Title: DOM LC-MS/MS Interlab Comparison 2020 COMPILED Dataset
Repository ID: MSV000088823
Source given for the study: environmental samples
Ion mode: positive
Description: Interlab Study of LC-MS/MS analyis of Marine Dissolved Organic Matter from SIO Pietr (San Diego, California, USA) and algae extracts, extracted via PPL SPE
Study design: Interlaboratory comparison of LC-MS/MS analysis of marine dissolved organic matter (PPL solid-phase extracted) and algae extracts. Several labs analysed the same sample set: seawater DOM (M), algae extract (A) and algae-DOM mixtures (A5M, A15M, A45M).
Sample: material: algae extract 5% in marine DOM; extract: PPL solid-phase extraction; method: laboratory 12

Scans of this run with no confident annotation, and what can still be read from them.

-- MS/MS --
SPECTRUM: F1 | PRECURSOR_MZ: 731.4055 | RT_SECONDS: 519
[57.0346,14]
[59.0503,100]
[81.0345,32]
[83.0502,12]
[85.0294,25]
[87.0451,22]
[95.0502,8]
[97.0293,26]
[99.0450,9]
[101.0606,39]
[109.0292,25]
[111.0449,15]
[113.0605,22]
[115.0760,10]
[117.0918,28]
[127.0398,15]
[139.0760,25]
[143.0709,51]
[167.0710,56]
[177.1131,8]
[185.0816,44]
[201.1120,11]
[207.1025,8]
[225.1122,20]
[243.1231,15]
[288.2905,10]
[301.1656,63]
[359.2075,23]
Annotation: Low-mass fragments fit 143.0709 C7H11O3+, 127.0398 C6H7O3+, 117.0918 C6H13O2+, 115.0760 C6H11O2+, 113.0605 C6H9O2+, 111.0449 C6H7O2+, 109.0292 C6H5O2+, 101.0606 C5H9O2+, 99.0450 C5H7O2+, 97.0293 C5H5O2+, 95.0502 C6H7O+, 87.0451 C4H7O2+, 85.0294 C4H5O2+, 83.0502 C5H7O+, 81.0345 C5H5O+.

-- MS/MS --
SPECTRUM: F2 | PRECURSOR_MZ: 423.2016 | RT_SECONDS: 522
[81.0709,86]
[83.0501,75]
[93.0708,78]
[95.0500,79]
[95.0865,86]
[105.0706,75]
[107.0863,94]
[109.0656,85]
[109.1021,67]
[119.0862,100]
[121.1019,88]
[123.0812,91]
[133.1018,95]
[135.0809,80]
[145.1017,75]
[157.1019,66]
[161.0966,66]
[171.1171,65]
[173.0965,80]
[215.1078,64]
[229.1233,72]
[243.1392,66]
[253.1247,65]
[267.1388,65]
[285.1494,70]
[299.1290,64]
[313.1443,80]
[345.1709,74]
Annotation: Likely formula C22H30O8 ([M+H]+, ion C22H31O8+).
Fragment ions: 243.1392 C16H19O2+; 229.1233 C15H17O2+; 215.1078 C14H15O2+; 173.0965 C12H13O+; 171.1171 C13H15+; 161.0966 C11H13O+; 157.1019 C12H13+; 119.0862 C9H11+; 109.1021 C8H13+; 109.0656 C7H9O+; 107.0863 C8H11+; 105.0706 C8H9+; 95.0865 C7H11+; 95.0500 C6H7O+; 93.0708 C7H9+; 83.0501 C5H7O+; 81.0709 C6H9+

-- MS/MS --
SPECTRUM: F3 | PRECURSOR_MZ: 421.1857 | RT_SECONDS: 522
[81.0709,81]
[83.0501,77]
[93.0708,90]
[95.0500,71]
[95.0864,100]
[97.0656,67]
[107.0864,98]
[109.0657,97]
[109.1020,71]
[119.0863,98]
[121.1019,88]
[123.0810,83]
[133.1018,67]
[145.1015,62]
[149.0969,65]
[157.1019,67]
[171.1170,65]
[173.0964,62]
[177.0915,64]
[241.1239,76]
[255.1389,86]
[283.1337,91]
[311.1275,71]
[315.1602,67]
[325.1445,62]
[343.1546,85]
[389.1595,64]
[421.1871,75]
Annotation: Likely formula C22H28O8 ([M+H]+, ion C22H29O8+).
Fragment ions: 421.1871 precursor; 255.1389 C17H19O2+; 241.1239 C16H17O2+; 177.0915 C11H13O2+; 173.0964 C12H13O+; 157.1019 C12H13+; 149.0969 C10H13O+; 119.0863 C9H11+; 109.1020 C8H13+; 109.0657 C7H9O+; 107.0864 C8H11+; 97.0656 C6H9O+; 95.0864 C7H11+; 95.0500 C6H7O+; 93.0708 C7H9+; 83.0501 C5H7O+; 81.0709 C6H9+

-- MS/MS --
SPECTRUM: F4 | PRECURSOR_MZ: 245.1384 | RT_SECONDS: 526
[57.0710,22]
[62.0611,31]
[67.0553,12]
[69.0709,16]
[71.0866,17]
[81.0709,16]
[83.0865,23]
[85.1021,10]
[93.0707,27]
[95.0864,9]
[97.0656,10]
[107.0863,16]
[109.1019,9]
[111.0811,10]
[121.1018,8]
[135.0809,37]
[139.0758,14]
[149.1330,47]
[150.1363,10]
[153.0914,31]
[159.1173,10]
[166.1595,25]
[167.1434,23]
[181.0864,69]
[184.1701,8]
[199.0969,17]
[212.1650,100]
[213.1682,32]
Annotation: Likely formula C12H20O5 ([M+H]+, ion C12H21O5+).
Fragment ions: 181.0864 C10H13O3+ (loss of C2H8O2); 167.1434 C11H19O+ (loss of CH2O4); 153.0914 C9H13O2+ (loss of C3H8O3); 149.1330 C11H17+ (loss of CH4O5); 139.0758 C8H11O2+; 111.0811 C7H11O+; 109.1019 C8H13+; 107.0863 C8H11+; 97.0656 C6H9O+; 95.0864 C7H11+; 93.0707 C7H9+; 85.1021 C6H13+; 83.0865 C6H11+; 81.0709 C6H9+; 71.0866 C5H11+; 69.0709 C5H9+; 67.0553 C5H7+; 57.0710 C4H9+

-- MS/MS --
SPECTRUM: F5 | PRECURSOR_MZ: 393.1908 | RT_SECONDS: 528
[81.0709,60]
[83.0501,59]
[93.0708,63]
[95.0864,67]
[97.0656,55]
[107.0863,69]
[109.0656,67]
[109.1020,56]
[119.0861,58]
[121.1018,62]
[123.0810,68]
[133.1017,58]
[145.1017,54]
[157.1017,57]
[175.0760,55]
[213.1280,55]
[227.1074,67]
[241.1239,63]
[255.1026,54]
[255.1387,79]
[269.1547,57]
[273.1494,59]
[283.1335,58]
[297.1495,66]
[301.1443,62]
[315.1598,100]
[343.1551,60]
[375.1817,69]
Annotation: Likely formula C21H28O7 ([M+H]+, ion C21H29O7+).
Fragment ions: 375.1817 C21H27O6+ (loss of H2O); 269.1547 C18H21O2+; 241.1239 C16H17O2+; 227.1074 C15H15O2+; 213.1280 C15H17O+; 175.0760 C11H11O2+; 157.1017 C12H13+; 119.0861 C9H11+; 109.1020 C8H13+; 109.0656 C7H9O+; 107.0863 C8H11+; 97.0656 C6H9O+; 95.0864 C7H11+; 93.0708 C7H9+; 83.0501 C5H7O+; 81.0709 C6H9+

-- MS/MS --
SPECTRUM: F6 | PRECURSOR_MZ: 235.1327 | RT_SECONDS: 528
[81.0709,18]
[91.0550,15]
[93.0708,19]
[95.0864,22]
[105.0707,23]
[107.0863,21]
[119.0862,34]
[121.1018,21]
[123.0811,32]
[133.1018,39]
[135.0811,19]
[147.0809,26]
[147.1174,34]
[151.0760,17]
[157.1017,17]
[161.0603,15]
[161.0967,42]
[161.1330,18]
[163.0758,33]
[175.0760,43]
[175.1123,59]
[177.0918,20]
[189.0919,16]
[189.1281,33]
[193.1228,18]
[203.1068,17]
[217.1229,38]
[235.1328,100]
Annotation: Mass differences fit H2O to 217.1229, C2H2O to 193.1228, CH2O2 to 189.1281, C2H4O2 to 175.1123. Low-mass fragments fit 119.0862 C9H11+, 107.0863 C8H11+, 105.0707 C8H9+, 95.0864 C7H11+, 93.0708 C7H9+, 91.0550 C7H7+, 81.0709 C6H9+.

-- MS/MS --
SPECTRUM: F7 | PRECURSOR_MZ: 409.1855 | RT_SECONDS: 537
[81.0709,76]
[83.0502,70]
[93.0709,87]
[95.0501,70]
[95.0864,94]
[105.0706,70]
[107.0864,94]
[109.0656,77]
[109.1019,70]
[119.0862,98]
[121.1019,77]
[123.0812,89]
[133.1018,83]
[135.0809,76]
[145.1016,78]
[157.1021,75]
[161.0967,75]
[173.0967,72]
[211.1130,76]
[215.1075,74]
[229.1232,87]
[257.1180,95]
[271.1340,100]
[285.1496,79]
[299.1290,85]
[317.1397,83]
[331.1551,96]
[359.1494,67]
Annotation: Likely formula C21H28O8 ([M+H]+, ion C21H29O8+).
Fragment ions: 317.1397 C18H21O5+ (loss of C3H8O3); 299.1290 C18H19O4+; 285.1496 C18H21O3+; 271.1340 C17H19O3+; 229.1232 C15H17O2+; 215.1075 C14H15O2+; 211.1130 C15H15O+; 173.0967 C12H13O+; 161.0967 C11H13O+; 157.1021 C12H13+; 119.0862 C9H11+; 109.1019 C8H13+; 109.0656 C7H9O+; 107.0864 C8H11+; 105.0706 C8H9+; 95.0864 C7H11+; 95.0501 C6H7O+; 93.0709 C7H9+; 83.0502 C5H7O+; 81.0709 C6H9+

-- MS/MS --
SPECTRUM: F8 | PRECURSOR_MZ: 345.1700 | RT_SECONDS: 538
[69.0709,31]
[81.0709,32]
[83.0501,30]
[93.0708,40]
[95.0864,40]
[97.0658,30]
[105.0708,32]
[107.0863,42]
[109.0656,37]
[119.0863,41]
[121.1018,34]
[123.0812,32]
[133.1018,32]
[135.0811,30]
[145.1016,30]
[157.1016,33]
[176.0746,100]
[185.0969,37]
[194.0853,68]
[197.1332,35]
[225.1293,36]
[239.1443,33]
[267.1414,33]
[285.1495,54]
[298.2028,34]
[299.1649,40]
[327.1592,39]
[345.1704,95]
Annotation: Ion formula C20H25O5+; adduct and structure open.
Fragment ions: 345.1704 precursor; 239.1443 C17H19O+; 225.1293 C16H17O+; 197.1332 C15H17+; 185.0969 C13H13O+; 157.1016 C12H13+; 119.0863 C9H11+; 109.0656 C7H9O+; 107.0863 C8H11+; 105.0708 C8H9+; 97.0658 C6H9O+; 95.0864 C7H11+; 93.0708 C7H9+; 83.0501 C5H7O+; 81.0709 C6H9+; 69.0709 C5H9+

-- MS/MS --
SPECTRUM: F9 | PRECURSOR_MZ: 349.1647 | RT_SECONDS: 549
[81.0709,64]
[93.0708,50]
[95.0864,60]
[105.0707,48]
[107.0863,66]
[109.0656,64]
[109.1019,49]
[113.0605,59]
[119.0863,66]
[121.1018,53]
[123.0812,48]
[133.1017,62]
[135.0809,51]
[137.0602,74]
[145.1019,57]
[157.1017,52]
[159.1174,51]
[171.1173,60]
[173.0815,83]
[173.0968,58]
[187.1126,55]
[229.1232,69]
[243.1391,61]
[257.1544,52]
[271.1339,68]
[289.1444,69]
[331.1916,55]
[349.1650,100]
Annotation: Likely formula C19H24O6 ([M+H]+, ion C19H25O6+).
Fragment ions: 349.1650 precursor; 271.1339 C17H19O3+ (loss of C2H6O3); 257.1544 C17H21O2+ (loss of C2H4O4); 243.1391 C16H19O2+; 229.1232 C15H17O2+; 187.1126 C13H15O+; 173.0968 C12H13O+; 173.0815 C8H13O4+; 171.1173 C13H15+; 159.1174 C12H15+; 157.1017 C12H13+; 137.0602 C8H9O2+; 119.0863 C9H11+; 113.0605 C6H9O2+; 109.1019 C8H13+; 109.0656 C7H9O+; 107.0863 C8H11+; 105.0707 C8H9+; 95.0864 C7H11+; 93.0708 C7H9+; 81.0709 C6H9+

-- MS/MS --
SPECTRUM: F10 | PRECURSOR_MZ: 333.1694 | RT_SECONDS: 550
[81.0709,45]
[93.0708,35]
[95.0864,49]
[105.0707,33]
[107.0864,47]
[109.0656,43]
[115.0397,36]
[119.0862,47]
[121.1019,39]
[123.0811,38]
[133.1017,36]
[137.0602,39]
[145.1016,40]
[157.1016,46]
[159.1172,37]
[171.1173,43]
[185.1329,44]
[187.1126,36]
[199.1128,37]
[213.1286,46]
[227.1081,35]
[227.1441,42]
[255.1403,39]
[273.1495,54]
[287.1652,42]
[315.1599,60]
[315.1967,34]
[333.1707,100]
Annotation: Ion formula C19H25O5+; adduct and structure open.
Fragment ions: 333.1707 precursor; 273.1495 C17H21O3+ (loss of C2H4O2); 255.1403 C17H19O2+ (loss of C2H6O3); 227.1441 C16H19O+; 227.1081 C15H15O2+; 213.1286 C15H17O+; 199.1128 C14H15O+; 187.1126 C13H15O+; 185.1329 C14H17+; 171.1173 C13H15+; 159.1172 C12H15+; 157.1016 C12H13+; 137.0602 C8H9O2+; 119.0862 C9H11+; 115.0397 C5H7O3+; 109.0656 C7H9O+; 107.0864 C8H11+; 105.0707 C8H9+; 95.0864 C7H11+; 93.0708 C7H9+; 81.0709 C6H9+

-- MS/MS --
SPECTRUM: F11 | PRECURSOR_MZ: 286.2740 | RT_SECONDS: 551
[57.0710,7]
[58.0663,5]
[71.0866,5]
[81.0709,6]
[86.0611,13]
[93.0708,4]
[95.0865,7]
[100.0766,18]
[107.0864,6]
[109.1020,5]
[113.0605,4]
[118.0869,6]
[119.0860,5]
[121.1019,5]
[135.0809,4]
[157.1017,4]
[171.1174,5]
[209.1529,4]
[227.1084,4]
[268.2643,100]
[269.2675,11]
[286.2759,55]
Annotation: Likely formula C17H32O2 ([M+NH4]+, ion C17H36NO2+).

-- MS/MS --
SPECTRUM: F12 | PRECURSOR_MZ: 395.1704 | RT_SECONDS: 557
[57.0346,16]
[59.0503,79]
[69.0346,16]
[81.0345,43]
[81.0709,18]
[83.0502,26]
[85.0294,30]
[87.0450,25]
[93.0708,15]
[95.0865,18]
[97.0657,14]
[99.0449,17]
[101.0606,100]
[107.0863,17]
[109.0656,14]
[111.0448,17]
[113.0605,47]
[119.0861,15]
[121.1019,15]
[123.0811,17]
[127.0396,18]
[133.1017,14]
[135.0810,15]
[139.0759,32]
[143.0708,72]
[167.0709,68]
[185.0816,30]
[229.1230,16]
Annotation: Likely formula C20H26O8 ([M+H]+, ion C20H27O8+).
Fragment ions: 229.1230 C15H17O2+; 185.0816 C9H13O4+; 167.0709 C9H11O3+; 143.0708 C7H11O3+; 139.0759 C8H11O2+; 127.0396 C6H7O3+; 119.0861 C9H11+; 113.0605 C6H9O2+; 111.0448 C6H7O2+; 109.0656 C7H9O+; 107.0863 C8H11+; 101.0606 C5H9O2+; 99.0449 C5H7O2+; 97.0657 C6H9O+; 95.0865 C7H11+; 93.0708 C7H9+; 87.0450 C4H7O2+; 85.0294 C4H5O2+; 83.0502 C5H7O+; 81.0709 C6H9+; 81.0345 C5H5O+; 69.0346 C4H5O+; 59.0503 C3H7O+; 57.0346 C3H5O+

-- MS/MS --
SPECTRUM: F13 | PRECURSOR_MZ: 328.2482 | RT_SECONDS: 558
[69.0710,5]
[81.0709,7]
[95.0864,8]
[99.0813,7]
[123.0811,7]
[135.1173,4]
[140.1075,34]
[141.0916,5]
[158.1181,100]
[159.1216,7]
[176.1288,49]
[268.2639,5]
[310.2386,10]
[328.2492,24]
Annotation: [M+H]+ of C18H33NO4; probably CC(C)CC1NC(=O)CCCCCCCC(C)OC(=O)CC1O or a near isomer.
Fragment ions: 328.2492 precursor; 176.1288 C8H18NO3+; 158.1181 C8H16NO2+; 141.0916 C8H13O2+; 140.1075 C8H14NO+; 135.1173 C10H15+; 99.0813 C6H11O+; 95.0864 C7H11+; 81.0709 C6H9+; 69.0710 C5H9+
Candidates for C18H33NO4 [M+H]+, with the chance of each: CC(C)CC1NC(=O)CCCCCCCC(C)OC(=O)CC1O 0.32; other 0.68

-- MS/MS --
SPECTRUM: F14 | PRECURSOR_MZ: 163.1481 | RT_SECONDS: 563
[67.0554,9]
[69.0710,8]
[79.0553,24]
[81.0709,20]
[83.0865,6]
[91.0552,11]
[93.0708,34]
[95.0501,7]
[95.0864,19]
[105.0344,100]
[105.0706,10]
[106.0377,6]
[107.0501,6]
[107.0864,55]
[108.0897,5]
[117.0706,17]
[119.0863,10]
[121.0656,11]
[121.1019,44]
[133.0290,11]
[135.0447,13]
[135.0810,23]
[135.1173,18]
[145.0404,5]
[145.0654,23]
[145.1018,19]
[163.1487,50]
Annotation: Ion formula C12H19+; adduct and structure open.
Fragment ions: 163.1487 precursor; 135.1173 C10H15+ (loss of C2H4); 119.0863 C9H11+ (loss of C3H8); 107.0864 C8H11+ (loss of C4H8); 105.0706 C8H9+ (loss of C4H10); 95.0864 C7H11+ (loss of C5H8); 93.0708 C7H9+ (loss of C5H10); 91.0552 C7H7+ (loss of C5H12); 83.0865 C6H11+ (loss of C6H8); 81.0709 C6H9+ (loss of C6H10); 79.0553 C6H7+ (loss of C6H12); 69.0710 C5H9+ (loss of C7H10); 67.0554 C5H7+ (loss of C7H12)

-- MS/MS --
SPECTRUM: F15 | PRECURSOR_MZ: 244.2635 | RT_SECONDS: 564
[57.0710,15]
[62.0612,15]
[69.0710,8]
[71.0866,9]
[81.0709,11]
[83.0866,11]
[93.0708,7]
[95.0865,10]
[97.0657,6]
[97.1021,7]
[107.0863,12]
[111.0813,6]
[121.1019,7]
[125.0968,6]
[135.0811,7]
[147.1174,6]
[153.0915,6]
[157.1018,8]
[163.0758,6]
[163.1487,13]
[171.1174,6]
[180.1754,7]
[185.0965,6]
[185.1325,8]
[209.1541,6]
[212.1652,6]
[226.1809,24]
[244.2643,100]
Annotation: Best ion formula, uncertain: C15H34NO+.

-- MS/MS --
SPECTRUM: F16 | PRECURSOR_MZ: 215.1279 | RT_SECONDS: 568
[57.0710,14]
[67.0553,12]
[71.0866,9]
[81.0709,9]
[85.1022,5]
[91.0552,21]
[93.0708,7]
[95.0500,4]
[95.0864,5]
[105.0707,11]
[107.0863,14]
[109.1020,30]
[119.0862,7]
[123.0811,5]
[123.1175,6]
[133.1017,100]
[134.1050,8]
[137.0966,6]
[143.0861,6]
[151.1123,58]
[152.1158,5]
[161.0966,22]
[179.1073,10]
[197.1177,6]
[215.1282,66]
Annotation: A weak lead: FA 11:2;O2, C11H18O4, [M+H]+.
Fragment ions: 215.1282 precursor; 197.1177 C11H17O3+ (loss of H2O); 179.1073 C11H15O2+ (loss of 2 H2O); 161.0966 C11H13O+ (loss of 3 H2O); 151.1123 C10H15O+ (loss of CH2O2 + H2O); 143.0861 C11H11+ (loss of H8O4); 137.0966 C9H13O+ (loss of C2H6O3); 123.1175 C9H15+ (loss of C2H4O4); 119.0862 C9H11+ (loss of C2H8O4); 109.1020 C8H13+; 107.0863 C8H11+; 105.0707 C8H9+; 95.0864 C7H11+; 95.0500 C6H7O+; 93.0708 C7H9+; 91.0552 C7H7+; 85.1022 C6H13+; 81.0709 C6H9+; 71.0866 C5H11+; 67.0553 C5H7+; 57.0710 C4H9+

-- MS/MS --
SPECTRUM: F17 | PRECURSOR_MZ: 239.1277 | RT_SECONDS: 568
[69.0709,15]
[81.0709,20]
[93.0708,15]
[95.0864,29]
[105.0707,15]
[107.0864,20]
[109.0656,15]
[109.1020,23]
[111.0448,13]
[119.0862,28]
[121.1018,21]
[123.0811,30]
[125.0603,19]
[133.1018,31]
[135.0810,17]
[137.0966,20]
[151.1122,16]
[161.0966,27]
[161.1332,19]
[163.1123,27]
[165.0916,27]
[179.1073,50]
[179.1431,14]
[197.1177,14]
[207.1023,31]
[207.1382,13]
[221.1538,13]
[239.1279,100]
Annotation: Mass differences fit CH4O to 207.1023, C2H4O2 to 179.1073, C5H8O4 to 107.0864, C6H10O4 to 93.0708. Low-mass fragments fit 161.1332 C12H17+, 125.0603 C7H9O2+, 119.0862 C9H11+, 111.0448 C6H7O2+, 109.1020 C8H13+, 109.0656 C7H9O+, 107.0864 C8H11+, 105.0707 C8H9+, 95.0864 C7H11+, 93.0708 C7H9+, 81.0709 C6H9+.

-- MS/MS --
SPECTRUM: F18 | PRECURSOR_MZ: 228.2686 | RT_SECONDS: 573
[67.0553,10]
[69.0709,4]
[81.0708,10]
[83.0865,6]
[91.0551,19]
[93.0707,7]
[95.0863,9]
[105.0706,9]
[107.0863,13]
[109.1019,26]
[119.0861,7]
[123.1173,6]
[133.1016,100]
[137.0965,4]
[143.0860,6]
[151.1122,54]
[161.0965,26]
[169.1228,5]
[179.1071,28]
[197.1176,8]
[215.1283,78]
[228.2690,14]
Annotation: Best ion formula, uncertain: C15H34N+. The call may need more than this one scan. Much of the strong signal is not assigned to this ion.

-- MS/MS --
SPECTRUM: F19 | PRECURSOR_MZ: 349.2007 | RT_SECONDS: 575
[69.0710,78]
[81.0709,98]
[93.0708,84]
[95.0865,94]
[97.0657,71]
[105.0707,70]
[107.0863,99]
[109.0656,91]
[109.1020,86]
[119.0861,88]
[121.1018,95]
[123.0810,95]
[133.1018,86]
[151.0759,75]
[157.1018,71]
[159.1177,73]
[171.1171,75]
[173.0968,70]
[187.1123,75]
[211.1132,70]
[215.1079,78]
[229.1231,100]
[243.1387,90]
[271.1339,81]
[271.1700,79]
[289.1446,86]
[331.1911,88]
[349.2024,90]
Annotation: Likely formula C20H28O5 ([M+H]+, ion C20H29O5+).
Fragment ions: 349.2024 precursor; 289.1446 C17H21O4+ (loss of C3H8O); 271.1339 C17H19O3+ (loss of C3H10O2); 229.1231 C15H17O2+; 215.1079 C14H15O2+; 187.1123 C13H15O+; 173.0968 C12H13O+; 171.1171 C13H15+; 159.1177 C12H15+; 157.1018 C12H13+; 151.0759 C9H11O2+; 119.0861 C9H11+; 109.1020 C8H13+; 109.0656 C7H9O+; 107.0863 C8H11+; 105.0707 C8H9+; 97.0657 C6H9O+; 95.0865 C7H11+; 93.0708 C7H9+; 81.0709 C6H9+; 69.0710 C5H9+
